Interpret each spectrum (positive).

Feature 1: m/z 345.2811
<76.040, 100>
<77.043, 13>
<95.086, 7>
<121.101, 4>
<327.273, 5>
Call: Tentative composition C19H38NO4+. What was isolated is the M+1 isotope of that ion. Estimated probability 0.72. tR 21.7 min.

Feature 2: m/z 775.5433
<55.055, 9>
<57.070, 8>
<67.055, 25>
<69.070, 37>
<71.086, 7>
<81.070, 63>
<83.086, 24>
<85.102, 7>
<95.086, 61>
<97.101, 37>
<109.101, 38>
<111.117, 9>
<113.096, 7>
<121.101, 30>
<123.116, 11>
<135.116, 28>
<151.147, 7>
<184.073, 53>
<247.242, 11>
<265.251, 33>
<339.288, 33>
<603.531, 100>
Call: By mass alone: 151.147 C11H19+, 135.116 C10H15+, 123.116 C9H15+, 121.101 C9H13+, 111.117 C8H15+, 109.101 C8H13+, 97.101 C7H13+, 95.086 C7H11+, 85.102 C6H13+, 83.086 C6H11+, 81.070 C6H9+, 71.086 C5H11+, 69.070 C5H9+, 67.055 C5H7+, 57.070 C4H9+, 55.055 C4H7+. tR 21.9 min.

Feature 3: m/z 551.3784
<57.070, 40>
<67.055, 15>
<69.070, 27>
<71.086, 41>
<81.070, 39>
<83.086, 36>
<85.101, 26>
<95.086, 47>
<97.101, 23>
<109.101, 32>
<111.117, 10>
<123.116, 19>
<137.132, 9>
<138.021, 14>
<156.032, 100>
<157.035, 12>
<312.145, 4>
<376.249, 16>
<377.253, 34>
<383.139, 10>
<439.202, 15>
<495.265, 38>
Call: By mass alone: 137.132 C10H17+, 123.116 C9H15+, 111.117 C8H15+, 109.101 C8H13+, 97.101 C7H13+, 95.086 C7H11+, 85.101 C6H13+, 83.086 C6H11+, 81.070 C6H9+, 71.086 C5H11+, 69.070 C5H9+, 67.055 C5H7+, 57.070 C4H9+. tR 21.8 min.

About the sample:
Sample origin: Lentibacter algarum
Mass spectrometer: Q Exactive Plus
Preparation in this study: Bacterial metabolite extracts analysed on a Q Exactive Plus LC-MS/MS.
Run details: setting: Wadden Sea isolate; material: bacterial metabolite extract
Title: microbeMASST submission MPI Bremen
